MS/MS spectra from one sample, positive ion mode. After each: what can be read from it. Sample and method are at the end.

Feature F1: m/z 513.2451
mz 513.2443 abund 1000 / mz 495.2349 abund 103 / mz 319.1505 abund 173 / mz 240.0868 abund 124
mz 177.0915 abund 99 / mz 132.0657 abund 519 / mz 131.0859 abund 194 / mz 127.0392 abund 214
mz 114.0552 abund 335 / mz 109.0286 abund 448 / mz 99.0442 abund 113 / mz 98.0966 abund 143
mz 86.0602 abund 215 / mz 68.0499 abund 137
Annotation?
Formula candidates: C24H37N2O10+ 0.24. Precursor loses H2O to 495.2349. By mass alone: 131.0859 C10H11+, 114.0552 C5H8NO2+, 98.0966 C6H12N+, 86.0602 C4H8NO+, 68.0499 C4H6N+. Retention 3.3 min.

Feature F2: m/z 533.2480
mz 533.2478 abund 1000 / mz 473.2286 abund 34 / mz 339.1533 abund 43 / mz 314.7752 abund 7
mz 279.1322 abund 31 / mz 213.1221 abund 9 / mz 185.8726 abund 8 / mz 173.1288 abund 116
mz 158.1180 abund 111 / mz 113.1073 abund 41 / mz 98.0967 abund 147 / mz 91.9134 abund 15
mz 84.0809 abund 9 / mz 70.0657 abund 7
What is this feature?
Precursor loses C2H4O2 to 473.2286. By mass alone: 113.1073 C6H13N2+, 98.0967 C6H12N+, 84.0809 C5H10N+. Retention 3.3 min.

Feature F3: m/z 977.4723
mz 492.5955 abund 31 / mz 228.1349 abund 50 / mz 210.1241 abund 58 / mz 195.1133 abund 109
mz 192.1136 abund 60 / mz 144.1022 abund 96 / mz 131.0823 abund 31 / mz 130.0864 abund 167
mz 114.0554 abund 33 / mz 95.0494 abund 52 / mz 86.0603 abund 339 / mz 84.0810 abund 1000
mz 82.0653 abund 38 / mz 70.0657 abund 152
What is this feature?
By mass alone: 86.0603 C4H8NO+, 84.0810 C5H10N+, 70.0657 C4H8N+. Commonly read as 84.0810 (lysine or pipecolate immonium), 70.0657 (proline immonium), though other structures fit. Retention 3.4 min.

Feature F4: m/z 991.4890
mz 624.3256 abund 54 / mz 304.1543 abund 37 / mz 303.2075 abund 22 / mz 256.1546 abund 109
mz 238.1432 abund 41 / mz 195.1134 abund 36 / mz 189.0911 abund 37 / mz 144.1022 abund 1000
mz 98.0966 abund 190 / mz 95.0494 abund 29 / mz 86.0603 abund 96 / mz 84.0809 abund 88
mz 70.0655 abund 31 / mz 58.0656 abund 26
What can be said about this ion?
By mass alone: 98.0966 C6H12N+, 86.0603 C4H8NO+, 84.0809 C5H10N+. Retention 3.4 min.

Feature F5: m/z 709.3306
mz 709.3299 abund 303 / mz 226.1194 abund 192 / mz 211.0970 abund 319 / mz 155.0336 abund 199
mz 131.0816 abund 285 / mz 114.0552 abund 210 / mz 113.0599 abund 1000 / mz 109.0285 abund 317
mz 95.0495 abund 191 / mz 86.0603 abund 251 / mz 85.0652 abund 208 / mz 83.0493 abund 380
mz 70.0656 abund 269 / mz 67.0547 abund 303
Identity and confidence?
By mass alone: 114.0552 C5H8NO2+, 86.0603 C4H8NO+, 70.0656 C4H8N+, 67.0547 C5H7+. Commonly read as 70.0656 (proline immonium), though other structures fit. Retention 3.4 min.

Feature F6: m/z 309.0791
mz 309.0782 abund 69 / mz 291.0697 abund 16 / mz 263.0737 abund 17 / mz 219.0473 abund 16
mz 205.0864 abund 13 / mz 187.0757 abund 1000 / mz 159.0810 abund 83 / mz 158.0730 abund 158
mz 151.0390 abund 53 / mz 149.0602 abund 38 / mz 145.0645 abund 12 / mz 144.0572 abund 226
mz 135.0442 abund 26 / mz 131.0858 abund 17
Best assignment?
C15H17O5S+; most likely C15H16O5S as [M+H]+. No structure assigned. Retention 3.4 min.
Peaks: 151.0390 = C8H7O3+; 159.0810 = C11H11O+; 187.0757 = C12H11O2+; 309.0782 = C15H17O5S+ (precursor)

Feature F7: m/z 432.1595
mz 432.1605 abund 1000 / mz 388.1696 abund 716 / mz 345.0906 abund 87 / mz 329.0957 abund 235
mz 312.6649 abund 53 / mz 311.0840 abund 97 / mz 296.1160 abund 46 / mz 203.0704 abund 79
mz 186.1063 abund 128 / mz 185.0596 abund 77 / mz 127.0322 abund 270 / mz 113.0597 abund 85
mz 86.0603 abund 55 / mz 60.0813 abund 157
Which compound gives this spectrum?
Best ion formula, uncertain: C20H27NNaO8+. This ion alone may not settle the call. Retention 3.4 min.
Peaks: 60.0813 = C3H10N+; 86.0603 = C4H8NO+; 113.0597 = C6H9O2+; 185.0596 = C12H9O2+; 203.0704 = C12H11O3+; 388.1696 = C19H27NNaO6+ loss of CO2; 432.1605 = C20H27NNaO8+ (precursor)

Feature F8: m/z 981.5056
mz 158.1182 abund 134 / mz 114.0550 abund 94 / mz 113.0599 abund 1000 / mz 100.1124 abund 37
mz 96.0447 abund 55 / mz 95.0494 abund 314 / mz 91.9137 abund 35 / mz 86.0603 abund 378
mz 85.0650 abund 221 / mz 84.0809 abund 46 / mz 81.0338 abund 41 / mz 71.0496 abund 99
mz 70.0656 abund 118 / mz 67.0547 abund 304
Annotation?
By mass alone: 114.0550 C5H8NO2+, 86.0603 C4H8NO+, 70.0656 C4H8N+, 67.0547 C5H7+. Retention 3.5 min.

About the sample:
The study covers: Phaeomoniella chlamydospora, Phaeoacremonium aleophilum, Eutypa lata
Instrument: Q Exactive
Material: fungal culture extract
Project: Fungal Siderophores
Keywords: Wine, Fungus, Siderophore
Repository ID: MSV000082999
